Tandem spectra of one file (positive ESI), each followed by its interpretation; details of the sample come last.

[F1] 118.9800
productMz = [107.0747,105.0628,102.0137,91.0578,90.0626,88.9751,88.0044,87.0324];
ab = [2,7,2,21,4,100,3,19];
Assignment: Reads as inorganic or metal-containing ion. A better scan would help confirm this. Retention 647 s.

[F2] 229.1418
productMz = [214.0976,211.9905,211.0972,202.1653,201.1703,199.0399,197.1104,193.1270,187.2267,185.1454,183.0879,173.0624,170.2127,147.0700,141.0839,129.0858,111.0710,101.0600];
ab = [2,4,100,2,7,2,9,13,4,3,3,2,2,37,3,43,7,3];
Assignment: Ion formula probably C12H21O4+. A better scan would help confirm this. Much of the strong signal is not assigned to this ion. Retention 645 s.

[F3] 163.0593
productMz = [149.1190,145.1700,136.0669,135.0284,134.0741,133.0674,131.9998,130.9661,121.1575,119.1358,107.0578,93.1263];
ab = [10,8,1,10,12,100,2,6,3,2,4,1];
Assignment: Ion formula probably C6H11O5+. A better scan would help confirm this. Much of the strong signal is not assigned to this ion. Retention 645 s.

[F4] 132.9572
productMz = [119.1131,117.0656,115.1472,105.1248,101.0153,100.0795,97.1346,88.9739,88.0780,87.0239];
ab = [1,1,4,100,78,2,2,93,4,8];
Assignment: Reads as inorganic or metal-containing ion. A better scan would help confirm this. Retention 646 s.

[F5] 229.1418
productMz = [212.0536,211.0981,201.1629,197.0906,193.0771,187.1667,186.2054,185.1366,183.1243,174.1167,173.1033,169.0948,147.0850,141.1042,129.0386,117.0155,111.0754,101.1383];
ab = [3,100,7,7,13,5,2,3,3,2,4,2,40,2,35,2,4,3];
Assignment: Ion formula probably C12H21O4+. A better scan would help confirm this. Much of the strong signal is not assigned to this ion. Retention 646 s.

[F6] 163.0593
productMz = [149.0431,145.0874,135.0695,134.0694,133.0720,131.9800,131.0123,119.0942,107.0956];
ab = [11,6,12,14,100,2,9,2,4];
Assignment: Ion formula probably C6H11O5+. A better scan would help confirm this. Much of the strong signal is not assigned to this ion. Retention 647 s.

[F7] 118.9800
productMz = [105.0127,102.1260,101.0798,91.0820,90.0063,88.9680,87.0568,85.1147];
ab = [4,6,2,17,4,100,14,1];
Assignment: Reads as inorganic or metal-containing ion. A better scan would help confirm this. Retention 646 s.

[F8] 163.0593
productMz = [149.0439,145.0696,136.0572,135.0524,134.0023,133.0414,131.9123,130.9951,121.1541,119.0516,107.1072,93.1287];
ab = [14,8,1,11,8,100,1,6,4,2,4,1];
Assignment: Ion formula probably C6H11O5+. A better scan would help confirm this. Much of the strong signal is not assigned to this ion. Retention 646 s.

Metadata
Acquired on: LTQ Orbitrap Velos (Thermo Scientific)
Run details: run type: pooled QC
Dataset: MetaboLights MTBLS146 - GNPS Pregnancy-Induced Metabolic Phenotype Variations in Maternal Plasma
Tags: Homo sapiens
Accession: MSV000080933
